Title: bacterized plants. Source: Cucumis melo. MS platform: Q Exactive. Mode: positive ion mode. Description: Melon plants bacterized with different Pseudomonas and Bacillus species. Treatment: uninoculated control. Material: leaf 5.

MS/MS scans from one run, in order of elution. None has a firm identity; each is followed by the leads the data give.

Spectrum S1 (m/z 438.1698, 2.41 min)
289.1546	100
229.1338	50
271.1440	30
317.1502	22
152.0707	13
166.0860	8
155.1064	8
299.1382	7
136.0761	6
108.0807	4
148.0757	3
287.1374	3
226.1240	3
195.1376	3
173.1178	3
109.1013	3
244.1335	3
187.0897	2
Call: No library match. Formula candidates: C20H28N3O6S+ (97% of fragment height). If right, neutral C20H27N3O6S, [M+H]+. If C20H28N3O6S+: fragments: 317.1502 C17H21N2O4+, 299.1382 C17H19N2O3+, 289.1546 C16H21N2O3+, 271.1440 C16H19N2O2+, 229.1338 C14H17N2O+, 166.0860 C9H12NO2+, 155.1064 C9H15O2+, 152.0707 C8H10NO2+, 136.0761 C8H10NO+.

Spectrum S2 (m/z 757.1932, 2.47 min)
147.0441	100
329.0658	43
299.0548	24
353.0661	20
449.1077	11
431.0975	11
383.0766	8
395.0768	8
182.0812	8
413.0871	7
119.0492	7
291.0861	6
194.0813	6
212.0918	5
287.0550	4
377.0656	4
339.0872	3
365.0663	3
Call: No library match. Formula candidates: C31H37N2O20+ (100% of fragment height). If C31H37N2O20+: assigned ions: 449.1077 C21H21O11+, 431.0975 C21H19O10+, 353.0661 C19H13O7+, 329.0658 C17H13O7+, 299.0548 C16H11O6+, 291.0861 C15H15O6+, 212.0918 C10H14NO4+, 194.0813 C10H12NO3+, 182.0812 C9H12NO3+, 147.0441 C9H7O2+, 119.0492 C8H7O+.

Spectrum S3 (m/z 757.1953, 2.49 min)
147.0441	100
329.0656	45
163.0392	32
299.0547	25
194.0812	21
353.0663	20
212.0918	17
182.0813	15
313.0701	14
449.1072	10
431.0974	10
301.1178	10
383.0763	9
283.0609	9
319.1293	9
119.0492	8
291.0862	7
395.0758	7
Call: Best ion formula, uncertain: C36H37O18+. This scan alone may not settle the call. (p = 0.73).
Peak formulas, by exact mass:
119.0492 = C8H7O+
147.0441 = C9H7O2+
163.0392 = C9H7O3+
283.0609 = C16H11O5+
291.0862 = C15H15O6+
299.0547 = C16H11O6+
313.0701 = C17H13O6+
329.0656 = C17H13O7+
353.0663 = C19H13O7+
383.0763 = C20H15O8+
395.0758 = C21H15O8+
431.0974 = C21H19O10+
449.1072 = C21H21O11+

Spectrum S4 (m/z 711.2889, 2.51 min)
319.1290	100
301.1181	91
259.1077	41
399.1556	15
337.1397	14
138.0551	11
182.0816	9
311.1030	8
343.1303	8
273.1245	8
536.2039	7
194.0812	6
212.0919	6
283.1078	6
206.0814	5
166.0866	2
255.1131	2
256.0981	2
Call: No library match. Formula candidates: C38H44N2NaO10+ (100% of fragment height). Low-mass fragments fit 138.0551 C7H8NO2+.

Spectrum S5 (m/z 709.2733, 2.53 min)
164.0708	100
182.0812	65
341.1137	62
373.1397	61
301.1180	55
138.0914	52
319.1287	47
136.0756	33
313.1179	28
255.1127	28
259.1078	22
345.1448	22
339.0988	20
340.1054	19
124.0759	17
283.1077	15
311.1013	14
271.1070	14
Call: Best ion formula, uncertain: C35H41N4O12+. (p = 0.56).
Peak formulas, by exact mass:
124.0759 = C7H10NO+
136.0756 = C8H10NO+
138.0914 = C8H12NO+
164.0708 = C9H10NO2+
182.0812 = C9H12NO3+
255.1127 = C15H15N2O2+
259.1078 = C14H15N2O3+
271.1070 = C15H15N2O3+
283.1077 = C16H15N2O3+
301.1180 = C16H17N2O4+
311.1013 = C14H17NO7+•
313.1179 = C17H17N2O4+
319.1287 = C16H19N2O5+
340.1054 = C18H16N2O5+•
341.1137 = C18H17N2O5+
345.1448 = C18H21N2O5+
373.1397 = C19H21N2O6+

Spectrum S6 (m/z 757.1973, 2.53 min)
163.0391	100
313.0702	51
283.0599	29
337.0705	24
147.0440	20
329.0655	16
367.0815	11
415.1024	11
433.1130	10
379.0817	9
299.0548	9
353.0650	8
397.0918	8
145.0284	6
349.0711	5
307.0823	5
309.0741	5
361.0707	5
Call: Likely formula C36H36O18 ([M+H]+, ion C36H37O18+). This scan alone may not settle the call. (p = 0.88).
Peak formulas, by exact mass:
145.0284 = C9H5O2+
147.0440 = C9H7O2+
163.0391 = C9H7O3+
283.0599 = C16H11O5+
299.0548 = C16H11O6+
307.0823 = C15H15O7+
313.0702 = C17H13O6+
329.0655 = C17H13O7+
337.0705 = C19H13O6+
349.0711 = C20H13O6+
353.0650 = C19H13O7+
361.0707 = C21H13O6+
367.0815 = C20H15O7+
379.0817 = C21H15O7+
397.0918 = C21H17O8+
415.1024 = C21H19O9+
433.1130 = C21H21O10+

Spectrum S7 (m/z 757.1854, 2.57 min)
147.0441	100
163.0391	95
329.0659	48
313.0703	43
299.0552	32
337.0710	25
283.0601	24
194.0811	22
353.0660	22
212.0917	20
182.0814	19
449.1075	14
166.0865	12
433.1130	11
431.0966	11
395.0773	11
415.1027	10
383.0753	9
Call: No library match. No formula scored well.

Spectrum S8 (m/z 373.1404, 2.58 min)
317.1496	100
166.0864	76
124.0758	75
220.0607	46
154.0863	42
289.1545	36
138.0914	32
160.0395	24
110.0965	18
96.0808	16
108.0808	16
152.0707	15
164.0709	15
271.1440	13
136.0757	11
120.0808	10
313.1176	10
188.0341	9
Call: Likely metal adduct ion. (p = 0.62)

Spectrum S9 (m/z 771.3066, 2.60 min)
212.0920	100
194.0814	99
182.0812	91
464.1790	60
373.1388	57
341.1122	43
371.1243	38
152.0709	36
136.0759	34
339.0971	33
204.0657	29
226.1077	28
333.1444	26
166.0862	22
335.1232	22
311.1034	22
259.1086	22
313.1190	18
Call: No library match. No formula scored well. Low-mass fragments fit 152.0709 C8H10NO2+, 136.0759 C8H10NO+.

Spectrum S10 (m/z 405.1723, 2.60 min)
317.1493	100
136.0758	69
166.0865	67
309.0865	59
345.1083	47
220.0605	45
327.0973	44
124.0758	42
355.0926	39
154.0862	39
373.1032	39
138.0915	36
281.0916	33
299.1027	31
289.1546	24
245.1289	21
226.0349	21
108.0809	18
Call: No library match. No formula scored well. Low-mass fragments fit 154.0862 C8H12NO2+, 138.0915 C8H12NO+, 136.0758 C8H10NO+, 124.0758 C7H10NO+, 108.0809 C7H10N+.

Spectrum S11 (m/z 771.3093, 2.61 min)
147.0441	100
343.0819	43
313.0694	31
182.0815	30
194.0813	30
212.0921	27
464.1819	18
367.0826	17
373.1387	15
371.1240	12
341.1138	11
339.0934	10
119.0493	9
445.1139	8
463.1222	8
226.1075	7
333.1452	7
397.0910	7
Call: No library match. No formula scored well.

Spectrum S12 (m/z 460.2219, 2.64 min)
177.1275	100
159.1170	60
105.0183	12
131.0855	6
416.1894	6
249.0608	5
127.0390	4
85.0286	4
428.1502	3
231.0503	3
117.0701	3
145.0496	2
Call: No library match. Formula candidates: C18H38NO10S+ (83% of fragment height). Low-mass fragments fit 159.1170 C12H15+, 131.0855 C10H11+, 105.0183 C3H5O4+.

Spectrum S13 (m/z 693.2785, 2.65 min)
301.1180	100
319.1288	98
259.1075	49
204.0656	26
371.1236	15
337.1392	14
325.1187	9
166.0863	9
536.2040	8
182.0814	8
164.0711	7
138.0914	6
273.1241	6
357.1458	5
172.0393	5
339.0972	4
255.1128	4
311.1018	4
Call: Best ion formula, uncertain: C35H41N4O11+. (p = 0.71).
Peak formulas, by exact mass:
138.0914 = C8H12NO+
164.0711 = C9H10NO2+
166.0863 = C9H12NO2+
172.0393 = C10H6NO2+
182.0814 = C9H12NO3+
204.0656 = C11H10NO3+
255.1128 = C15H15N2O2+
259.1075 = C14H15N2O3+
273.1241 = C15H17N2O3+
301.1180 = C16H17N2O4+
311.1018 = C17H15N2O4+
319.1288 = C16H19N2O5+
325.1187 = C18H17N2O4+
337.1392 = C16H21N2O6+
339.0972 = C18H15N2O5+
357.1458 = C19H21N2O5+
371.1236 = C19H19N2O6+
536.2040 = C28H30N3O8+ (loss of C7H11NO3)

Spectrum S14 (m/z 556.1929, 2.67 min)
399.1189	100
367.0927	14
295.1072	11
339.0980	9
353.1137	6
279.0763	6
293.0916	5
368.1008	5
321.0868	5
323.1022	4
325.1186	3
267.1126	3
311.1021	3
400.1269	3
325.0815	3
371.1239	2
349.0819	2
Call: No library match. Formula candidates: C27H30N3O10+ (100% of fragment height).

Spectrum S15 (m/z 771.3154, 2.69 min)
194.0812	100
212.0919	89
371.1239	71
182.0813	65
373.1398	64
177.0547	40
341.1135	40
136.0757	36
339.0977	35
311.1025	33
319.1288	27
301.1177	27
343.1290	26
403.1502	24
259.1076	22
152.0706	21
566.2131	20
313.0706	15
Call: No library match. No formula scored well. Low-mass fragments fit 152.0706 C8H10NO2+, 136.0757 C8H10NO+.

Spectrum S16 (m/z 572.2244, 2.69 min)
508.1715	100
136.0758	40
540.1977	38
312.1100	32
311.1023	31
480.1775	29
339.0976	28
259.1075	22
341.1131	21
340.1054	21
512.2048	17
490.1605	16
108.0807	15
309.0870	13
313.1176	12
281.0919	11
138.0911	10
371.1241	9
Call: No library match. Formula candidates: C28H34N3O10+ (100% of fragment height). Precursor loses CH4O to 540.1977, C2H4O2 to 512.2048. Low-mass fragments fit 138.0911 C8H12NO+, 136.0758 C8H10NO+, 108.0807 C7H10N+.

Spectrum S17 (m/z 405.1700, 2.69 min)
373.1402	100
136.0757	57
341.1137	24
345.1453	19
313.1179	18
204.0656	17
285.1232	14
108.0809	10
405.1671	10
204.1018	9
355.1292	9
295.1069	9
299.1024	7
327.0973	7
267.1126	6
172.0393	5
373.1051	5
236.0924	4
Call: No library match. No formula scored well. Low-mass fragments fit 136.0757 C8H10NO+, 108.0809 C7H10N+.

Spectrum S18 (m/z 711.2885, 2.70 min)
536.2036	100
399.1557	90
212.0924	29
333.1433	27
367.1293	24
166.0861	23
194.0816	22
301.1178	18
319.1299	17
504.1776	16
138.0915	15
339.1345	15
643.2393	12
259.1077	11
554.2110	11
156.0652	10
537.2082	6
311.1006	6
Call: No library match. No formula scored well. Low-mass fragments fit 138.0915 C8H12NO+.

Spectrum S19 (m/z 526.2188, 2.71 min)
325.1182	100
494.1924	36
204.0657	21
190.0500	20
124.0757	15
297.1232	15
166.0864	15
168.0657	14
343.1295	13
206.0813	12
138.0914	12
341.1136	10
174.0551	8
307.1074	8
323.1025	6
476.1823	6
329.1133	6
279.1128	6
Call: Likely formula C27H31N3O8 ([M+H]+, ion C27H32N3O8+). (p = 0.80).
Peak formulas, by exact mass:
124.0757 = C7H10NO+
138.0914 = C8H12NO+
166.0864 = C9H12NO2+
168.0657 = C8H10NO3+
174.0551 = C10H8NO2+
190.0500 = C10H8NO3+
204.0657 = C11H10NO3+
206.0813 = C11H12NO3+
279.1128 = C17H15N2O2+
297.1232 = C17H17N2O3+
307.1074 = C18H15N2O3+
323.1025 = C18H15N2O4+
325.1182 = C18H17N2O4+
329.1133 = C17H17N2O5+ (loss of C10H15NO3)
341.1136 = C18H17N2O5+ (loss of C9H15NO3)
343.1295 = C18H19N2O5+ (loss of C9H13NO3)
476.1823 = C26H26N3O6+ (loss of CH6O2)
494.1924 = C26H28N3O7+ (loss of CH4O)

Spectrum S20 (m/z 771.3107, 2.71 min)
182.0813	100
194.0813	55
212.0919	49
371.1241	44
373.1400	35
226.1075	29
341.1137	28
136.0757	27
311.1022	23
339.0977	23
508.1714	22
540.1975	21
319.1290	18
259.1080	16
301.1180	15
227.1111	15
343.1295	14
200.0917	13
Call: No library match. No formula scored well. Low-mass fragments fit 136.0757 C8H10NO+.

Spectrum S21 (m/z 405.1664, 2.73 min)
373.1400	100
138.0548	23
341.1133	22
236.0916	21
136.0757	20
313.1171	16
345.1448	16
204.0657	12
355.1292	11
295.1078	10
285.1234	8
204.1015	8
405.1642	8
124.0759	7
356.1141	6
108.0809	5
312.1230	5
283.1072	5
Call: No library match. Formula candidates: C20H25N2O7+ (94% of fragment height). Precursor loses CH4O to 373.1400, C2H4O2 to 345.1448. Low-mass fragments fit 138.0548 C7H8NO2+, 136.0757 C8H10NO+, 124.0759 C7H10NO+, 108.0809 C7H10N+.

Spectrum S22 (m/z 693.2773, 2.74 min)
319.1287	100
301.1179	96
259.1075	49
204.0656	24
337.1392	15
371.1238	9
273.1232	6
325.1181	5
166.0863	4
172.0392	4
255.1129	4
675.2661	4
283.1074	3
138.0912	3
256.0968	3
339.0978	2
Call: Likely formula C35H40N4O11 ([M+H]+, ion C35H41N4O11+). (p = 0.71).
Peak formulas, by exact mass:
166.0863 = C9H12NO2+
172.0392 = C10H6NO2+
204.0656 = C11H10NO3+
255.1129 = C15H15N2O2+
259.1075 = C14H15N2O3+
273.1232 = C15H17N2O3+
301.1179 = C16H17N2O4+
319.1287 = C16H19N2O5+
325.1181 = C18H17N2O4+
337.1392 = C16H21N2O6+
371.1238 = C19H19N2O6+

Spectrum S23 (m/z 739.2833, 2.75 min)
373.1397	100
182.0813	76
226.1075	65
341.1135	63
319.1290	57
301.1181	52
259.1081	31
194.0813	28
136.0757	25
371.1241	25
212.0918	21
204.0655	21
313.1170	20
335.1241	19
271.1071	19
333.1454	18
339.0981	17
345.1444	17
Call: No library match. No formula scored well. Low-mass fragments fit 136.0757 C8H10NO+.

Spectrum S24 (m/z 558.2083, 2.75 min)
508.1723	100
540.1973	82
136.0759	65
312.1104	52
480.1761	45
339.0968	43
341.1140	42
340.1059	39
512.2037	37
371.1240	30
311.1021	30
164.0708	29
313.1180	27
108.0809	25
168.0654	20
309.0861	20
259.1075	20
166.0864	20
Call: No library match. Formula candidates: C27H32N3O10+ (96% of fragment height). If right, neutral C27H31N3O10, [M+H]+. If C27H32N3O10+: fragment formulas: 540.1973 C27H30N3O9+, 512.2037 C26H30N3O8+, 508.1723 C26H26N3O8+, 480.1761 C25H26N3O7+, 371.1240 C19H19N2O6+, 341.1140 C18H17N2O5+, 339.0968 C18H15N2O5+, 313.1180 C17H17N2O4+, 311.1021 C17H15N2O4+, 309.0861 C17H13N2O4+, 259.1075 C14H15N2O3+, 168.0654 C8H10NO3+, 166.0864 C9H12NO2+, 164.0708 C9H10NO2+, 136.0759 C8H10NO+, 108.0809 C7H10N+. Precursor loses H2O to 540.1973, CH2O2 to 512.2037.

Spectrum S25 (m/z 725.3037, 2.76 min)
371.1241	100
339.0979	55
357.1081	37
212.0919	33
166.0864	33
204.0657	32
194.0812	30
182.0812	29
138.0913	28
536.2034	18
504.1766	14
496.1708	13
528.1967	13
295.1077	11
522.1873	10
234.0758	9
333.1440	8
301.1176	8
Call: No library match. No formula scored well. Low-mass fragments fit 138.0913 C8H12NO+.
